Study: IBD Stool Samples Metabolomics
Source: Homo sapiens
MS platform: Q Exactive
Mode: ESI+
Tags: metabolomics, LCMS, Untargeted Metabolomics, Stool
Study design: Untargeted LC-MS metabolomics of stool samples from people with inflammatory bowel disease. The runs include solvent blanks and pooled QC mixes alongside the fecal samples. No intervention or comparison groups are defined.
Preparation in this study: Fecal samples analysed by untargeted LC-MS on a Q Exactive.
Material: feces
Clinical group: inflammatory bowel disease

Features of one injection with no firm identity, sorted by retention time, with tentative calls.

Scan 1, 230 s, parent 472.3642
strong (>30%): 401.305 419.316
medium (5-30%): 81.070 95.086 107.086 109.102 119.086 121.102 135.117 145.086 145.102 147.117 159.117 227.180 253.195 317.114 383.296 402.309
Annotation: Ion C26H50NO6+, likely [M+NH4]+ of C26H46O6; structure open. Likely class: Steroids and steroid derivatives. Estimated probability 0.87.
Ranked candidates for C26H46O6 [M+NH4]+: 27-Norcholestanehexol, CC(CCC(O)C(O)CO)C1CCC2C3C(O)CC4CC(O)CCC4(C)C3CC(O)C12C 0.44 | not listed 0.56
Peaks: 81.070 C6H9+ | 95.086 C7H11+ | 107.086 C8H11+ | 109.102 C8H13+ | 119.086 C9H11+ | 121.102 C9H13+ | 135.117 C10H15+ | 145.086 C7H13O3+ | 145.102 C11H13+ | 147.117 C11H15+ | 159.117 C12H15+ | 227.180 C17H23+ | 253.195 C19H25+ | 383.296 C26H39O2+ loss of H11NO4 | 401.305 C26H41O3+ loss of H9NO3 | 419.316 C26H43O4+ loss of 2 H2O + NH3

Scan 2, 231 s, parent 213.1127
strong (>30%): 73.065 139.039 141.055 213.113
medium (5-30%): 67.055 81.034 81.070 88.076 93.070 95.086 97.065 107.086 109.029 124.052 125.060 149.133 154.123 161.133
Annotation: Ion C11H17O4+, likely [M+H]+ of C11H16O4; structure open. Estimated probability 0.71.
Peaks: 67.055 C5H7+ | 73.065 C4H9O+ | 81.034 C5H5O+ | 81.070 C6H9+ | 93.070 C7H9+ | 95.086 C7H11+ | 97.065 C6H9O+ | 107.086 C8H11+ | 109.029 C6H5O2+ | 124.052 C7H8O2+• | 125.060 C7H9O2+ loss of C4H8O2 | 139.039 C7H7O3+ loss of C4H10O | 141.055 C7H9O3+ loss of C4H8O | 213.113 C11H17O4+ precursor

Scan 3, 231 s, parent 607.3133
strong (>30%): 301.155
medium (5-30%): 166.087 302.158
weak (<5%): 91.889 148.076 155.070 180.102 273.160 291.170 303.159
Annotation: Ion formula probably C33H43N4O7+. Estimated probability 0.81.
Peaks: 148.076 C9H10NO+ | 166.087 C9H12NO2+ | 301.155 C17H21N2O3+

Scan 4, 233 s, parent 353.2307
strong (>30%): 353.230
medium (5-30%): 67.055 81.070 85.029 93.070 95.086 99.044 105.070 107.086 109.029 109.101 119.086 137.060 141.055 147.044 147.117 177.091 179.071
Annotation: Ion formula probably C18H34NaO5+. A better scan would help confirm this. Estimated probability 0.74.
Peaks: 67.055 C5H7+ | 81.070 C6H9+ | 85.029 C4H5O2+ | 93.070 C7H9+ | 95.086 C7H11+ | 99.044 C5H7O2+ | 105.070 C8H9+ | 107.086 C8H11+ | 109.029 C6H5O2+ | 109.101 C8H13+ | 119.086 C9H11+ | 137.060 C8H9O2+ | 141.055 C7H9O3+ | 147.117 C11H15+ | 177.091 C11H13O2+ | 353.230 C18H34NaO5+ precursor

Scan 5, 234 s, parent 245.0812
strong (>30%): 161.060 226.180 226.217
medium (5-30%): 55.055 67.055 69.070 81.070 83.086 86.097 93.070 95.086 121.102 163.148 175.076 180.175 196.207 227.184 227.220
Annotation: By mass alone: 93.070 C7H9+, 86.097 C5H12N+, 81.070 C6H9+, 67.055 C5H7+, 55.055 C4H7+.

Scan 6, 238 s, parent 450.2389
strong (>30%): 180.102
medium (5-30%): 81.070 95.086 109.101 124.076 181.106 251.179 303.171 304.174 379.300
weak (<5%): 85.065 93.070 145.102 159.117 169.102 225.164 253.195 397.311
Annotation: Formula candidates: C26H32N3O4+ (score 0.67, explains 87%). Top candidate: [M+H]+ of C26H31N3O4. If C26H32N3O4+: fragments: 303.171 C17H23N2O3+, 251.179 C19H23+, 180.102 C10H14NO2+, 145.102 C11H13+, 124.076 C7H10NO+, 109.101 C8H13+, 95.086 C7H11+, 85.065 C5H9O+, 81.070 C6H9+.

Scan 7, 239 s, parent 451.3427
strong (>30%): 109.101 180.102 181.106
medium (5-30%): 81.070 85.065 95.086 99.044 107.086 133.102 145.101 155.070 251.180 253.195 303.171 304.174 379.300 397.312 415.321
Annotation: Ion C27H47O5+, likely [M+H]+ of C27H46O5; structure open. A better scan would help confirm this. Estimated probability 0.81.
Peaks: 81.070 C6H9+ | 85.065 C5H9O+ | 95.086 C7H11+ | 99.044 C5H7O2+ | 107.086 C8H11+ | 109.101 C8H13+ | 133.102 C10H13+ | 145.101 C11H13+ | 155.070 C8H11O3+ | 379.300 C27H39O+ loss of H8O4 | 397.312 C27H41O2+ loss of 3 H2O | 415.321 C27H43O3+ loss of 2 H2O

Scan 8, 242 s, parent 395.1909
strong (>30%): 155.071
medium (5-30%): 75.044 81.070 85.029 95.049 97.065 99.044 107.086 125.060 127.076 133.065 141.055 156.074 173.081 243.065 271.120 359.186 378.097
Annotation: Ion C17H31O10+, likely [M+H]+ of C17H30O10; structure open. Estimated probability 0.76.
Ranked candidates for C17H30O10 [M+H]+: COCC1OC(OC2C3COC(O3)C(OC)C2OC)C(OC)C(OC)C1O (in silico) 0.10 | COCC1OC(OC2C3COC(O3)C(O)C2OC)C(OC)C(OC)C1OC (in silico) 0.03 | COCC1OC(OC2C=C(OC)C(O)OC2CO)C(OC)C(OC)C1OC 0.03 | COCC1OC(OC2C3COC(O3)C(OC)C2OC)C(O)C(OC)C1OC (in silico) 0.03 | not listed 0.81
Peaks: 75.044 C3H7O2+ | 81.070 C6H9+ | 85.029 C4H5O2+ | 95.049 C6H7O+ | 97.065 C6H9O+ | 99.044 C5H7O2+ | 107.086 C8H11+ | 125.060 C7H9O2+ | 127.076 C7H11O2+ | 133.065 C9H9O+ | 141.055 C7H9O3+ | 155.071 C8H11O3+ | 173.081 C8H13O4+

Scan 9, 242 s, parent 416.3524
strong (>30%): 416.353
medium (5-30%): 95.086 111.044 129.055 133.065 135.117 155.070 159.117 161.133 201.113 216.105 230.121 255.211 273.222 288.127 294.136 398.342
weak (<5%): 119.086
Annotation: Ion formula C27H46NO2+; adduct and structure open. Estimated probability 1.00.
Peaks: 95.086 C7H11+ | 111.044 C6H7O2+ | 119.086 C9H11+ | 133.065 C9H9O+ | 135.117 C10H15+ | 159.117 C12H15+ | 161.133 C12H17+ | 255.211 C19H27+ | 273.222 C19H29O+ | 398.342 C27H44NO+ loss of H2O | 416.353 C27H46NO2+ precursor

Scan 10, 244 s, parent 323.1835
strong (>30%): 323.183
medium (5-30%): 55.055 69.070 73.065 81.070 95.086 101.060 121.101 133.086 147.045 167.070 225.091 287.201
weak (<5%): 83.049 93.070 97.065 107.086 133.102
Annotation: Ion C16H28NaO5+, likely [M+Na]+ of C16H28O5; structure open. Another ion of the same compound would help confirm this. Estimated probability 0.80.
Peaks: 55.055 C4H7+ | 69.070 C5H9+ | 73.065 C4H9O+ | 81.070 C6H9+ | 83.049 C5H7O+ | 93.070 C7H9+ | 95.086 C7H11+ | 97.065 C6H9O+ | 101.060 C5H9O2+ | 107.086 C8H11+ | 121.101 C9H13+ | 133.086 C6H13O3+ | 133.102 C10H13+ | 147.045 C9H7O2+ | 167.070 C9H11O3+ | 323.183 C16H28NaO5+ precursor

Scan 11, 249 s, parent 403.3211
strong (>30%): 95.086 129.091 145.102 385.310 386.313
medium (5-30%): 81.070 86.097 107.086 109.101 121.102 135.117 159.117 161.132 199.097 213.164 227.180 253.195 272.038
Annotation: Precursor loses H2O to 385.310. By mass alone: 161.132 C12H17+, 159.117 C12H15+, 145.102 C11H13+, 135.117 C10H15+, 129.091 C7H13O2+, 121.102 C9H13+, 109.101 C8H13+, 107.086 C8H11+, 95.086 C7H11+, 86.097 C5H12N+, 81.070 C6H9+.

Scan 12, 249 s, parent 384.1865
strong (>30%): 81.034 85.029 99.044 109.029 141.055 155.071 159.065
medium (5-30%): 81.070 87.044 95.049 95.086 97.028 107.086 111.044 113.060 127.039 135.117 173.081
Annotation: Ion C15H30NO10+, likely [M+NH4]+ of C15H26O10; structure open. Estimated probability 0.82.
Peaks: 81.034 C5H5O+ | 81.070 C6H9+ | 85.029 C4H5O2+ | 87.044 C4H7O2+ | 95.049 C6H7O+ | 95.086 C7H11+ | 97.028 C5H5O2+ | 99.044 C5H7O2+ | 107.086 C8H11+ | 109.029 C6H5O2+ | 111.044 C6H7O2+ | 113.060 C6H9O2+ | 127.039 C6H7O3+ | 135.117 C10H15+ | 141.055 C7H9O3+ | 155.071 C8H11O3+ | 159.065 C7H11O4+ | 173.081 C8H13O4+

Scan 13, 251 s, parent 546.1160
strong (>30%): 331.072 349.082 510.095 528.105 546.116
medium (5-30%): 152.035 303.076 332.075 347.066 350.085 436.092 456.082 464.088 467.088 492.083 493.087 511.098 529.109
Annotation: Ion formula probably C27H20N3O10+. This spectrum alone may not be enough to confirm it. Estimated probability 0.59.
Peaks: 152.035 C7H6NO3+ | 331.072 C19H11N2O4+ | 347.066 C19H11N2O5+ | 349.082 C19H13N2O5+ | 436.092 C25H14N3O5+ | 456.082 C24H14N3O7+ loss of C3H6O3 | 464.088 C26H14N3O6+ loss of CH6O4 | 467.088 C26H15N2O7+ loss of CH5NO3 | 492.083 C27H14N3O7+ loss of 3 H2O | 510.095 C27H16N3O8+ loss of 2 H2O | 528.105 C27H18N3O9+ loss of H2O | 546.116 C27H20N3O10+ precursor

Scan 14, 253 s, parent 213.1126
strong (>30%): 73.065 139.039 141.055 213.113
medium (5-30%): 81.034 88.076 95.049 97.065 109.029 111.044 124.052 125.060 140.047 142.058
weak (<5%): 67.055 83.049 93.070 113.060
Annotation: Ion C11H17O4+, likely [M+H]+ of C11H16O4; structure open. Estimated probability 0.83.
Peaks: 67.055 C5H7+ | 73.065 C4H9O+ | 81.034 C5H5O+ | 83.049 C5H7O+ | 93.070 C7H9+ | 95.049 C6H7O+ | 97.065 C6H9O+ | 109.029 C6H5O2+ | 111.044 C6H7O2+ | 113.060 C6H9O2+ | 124.052 C7H8O2+• | 125.060 C7H9O2+ loss of C4H8O2 | 139.039 C7H7O3+ loss of C4H10O | 141.055 C7H9O3+ loss of C4H8O | 213.113 C11H17O4+ precursor

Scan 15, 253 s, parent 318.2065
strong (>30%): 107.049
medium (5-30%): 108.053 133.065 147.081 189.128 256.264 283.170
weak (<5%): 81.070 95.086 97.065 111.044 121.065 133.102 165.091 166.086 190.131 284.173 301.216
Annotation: [M+NH4]+ of C19H24O3, probably Centrolobol, Oc1ccc(CCCCC(O)CCc2ccc(O)cc2)cc1. Estimated probability 0.82.
Ranked candidates for C19H24O3 [M+NH4]+: Centrolobol, Oc1ccc(CCCCC(O)CCc2ccc(O)cc2)cc1 0.82 | not listed 0.18
Peaks: 107.049 C7H7O+ hydroxybenzyl | 133.065 C9H9O+ | 147.081 C10H11O+ | 189.128 C13H17O+ | 283.170 C19H23O2+ loss of H2O + NH3

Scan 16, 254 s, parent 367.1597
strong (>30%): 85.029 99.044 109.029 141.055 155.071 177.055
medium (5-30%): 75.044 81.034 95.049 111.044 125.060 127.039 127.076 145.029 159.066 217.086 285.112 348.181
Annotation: Ion formula probably C15H27O10+. Estimated probability 0.88.
Peaks: 75.044 C3H7O2+ | 81.034 C5H5O+ | 85.029 C4H5O2+ | 95.049 C6H7O+ | 99.044 C5H7O2+ | 109.029 C6H5O2+ | 111.044 C6H7O2+ | 125.060 C7H9O2+ | 127.039 C6H7O3+ | 127.076 C7H11O2+ | 141.055 C7H9O3+ | 145.029 C9H5O2+ | 155.071 C8H11O3+ | 159.066 C7H11O4+ | 177.055 C10H9O3+ | 217.086 C13H13O3+

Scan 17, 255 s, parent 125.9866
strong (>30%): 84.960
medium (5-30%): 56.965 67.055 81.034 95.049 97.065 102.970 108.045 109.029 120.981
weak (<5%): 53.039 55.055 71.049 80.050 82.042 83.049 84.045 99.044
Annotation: Likely calcium adduct ion: CaC3H4NO2+. Estimated probability 0.65.

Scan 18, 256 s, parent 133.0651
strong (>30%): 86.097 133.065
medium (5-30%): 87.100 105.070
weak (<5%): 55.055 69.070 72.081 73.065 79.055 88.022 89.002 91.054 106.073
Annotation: Precursor loses CO to 105.070. By mass alone: 105.070 C8H9+, 86.097 C5H12N+.

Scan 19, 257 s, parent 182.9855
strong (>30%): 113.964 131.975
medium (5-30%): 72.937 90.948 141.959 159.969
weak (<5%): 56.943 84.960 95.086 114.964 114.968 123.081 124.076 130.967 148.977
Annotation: Likely inorganic or metal-containing ion. Estimated probability 0.80.

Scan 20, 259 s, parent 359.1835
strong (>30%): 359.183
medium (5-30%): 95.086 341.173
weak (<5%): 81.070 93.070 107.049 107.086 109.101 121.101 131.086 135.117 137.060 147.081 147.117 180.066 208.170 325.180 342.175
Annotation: Precursor loses H2O to 341.173. By mass alone: 147.117 C11H15+, 137.060 C8H9O2+, 135.117 C10H15+, 131.086 C10H11+, 121.101 C9H13+, 109.101 C8H13+, 107.086 C8H11+, 107.049 C7H7O+, 95.086 C7H11+, 93.070 C7H9+, 81.070 C6H9+.

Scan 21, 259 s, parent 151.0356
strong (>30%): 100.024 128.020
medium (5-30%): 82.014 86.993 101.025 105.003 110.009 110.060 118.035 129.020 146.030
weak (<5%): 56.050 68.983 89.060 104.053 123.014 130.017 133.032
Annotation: Likely magnesium adduct ion: MgC5H7N2O2+. Estimated probability 0.79.

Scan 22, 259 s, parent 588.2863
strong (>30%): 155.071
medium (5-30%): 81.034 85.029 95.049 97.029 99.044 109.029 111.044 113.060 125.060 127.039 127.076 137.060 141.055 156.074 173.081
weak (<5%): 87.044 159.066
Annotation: Ion formula probably C24H46NO15+. Estimated probability 0.67.
Peaks: 81.034 C5H5O+ | 85.029 C4H5O2+ | 87.044 C4H7O2+ | 95.049 C6H7O+ | 97.029 C5H5O2+ | 99.044 C5H7O2+ | 109.029 C6H5O2+ | 111.044 C6H7O2+ | 113.060 C6H9O2+ | 125.060 C7H9O2+ | 127.039 C6H7O3+ | 127.076 C7H11O2+ | 137.060 C8H9O2+ | 141.055 C7H9O3+ | 155.071 C8H11O3+ | 159.066 C7H11O4+ | 173.081 C8H13O4+

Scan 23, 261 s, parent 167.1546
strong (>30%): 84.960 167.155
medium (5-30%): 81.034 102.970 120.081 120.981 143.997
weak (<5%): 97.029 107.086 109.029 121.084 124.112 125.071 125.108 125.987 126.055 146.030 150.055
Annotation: Ion formula probably C10H19N2+. This spectrum alone may not be enough to confirm it. Much of the strong signal is not assigned to this ion.

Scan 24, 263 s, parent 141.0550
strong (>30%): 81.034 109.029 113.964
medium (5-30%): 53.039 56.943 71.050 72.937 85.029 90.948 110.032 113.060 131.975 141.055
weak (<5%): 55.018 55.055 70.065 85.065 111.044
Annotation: Ion C7H9O3+, likely [M+H]+ of C7H8O3; structure open. Estimated probability 0.89.
Peaks: 53.039 C4H5+ loss of C3H4O3 | 71.050 C4H7O+ loss of C3H2O2 | 81.034 C5H5O+ loss of C2H4O2 | 85.029 C4H5O2+ loss of C3H4O | 109.029 C6H5O2+ loss of CH4O | 113.060 C6H9O2+ loss of CO | 141.055 C7H9O3+ precursor

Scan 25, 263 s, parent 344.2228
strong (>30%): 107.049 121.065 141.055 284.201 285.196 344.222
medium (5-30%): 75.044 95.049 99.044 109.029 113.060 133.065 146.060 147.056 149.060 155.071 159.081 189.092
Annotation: Precursor loses C2H4O2 to 284.201. By mass alone: 155.071 C8H11O3+, 141.055 C7H9O3+, 121.065 C8H9O+, 113.060 C6H9O2+, 109.029 C6H5O2+, 107.049 C7H7O+, 99.044 C5H7O2+, 95.049 C6H7O+, 75.044 C3H7O2+.
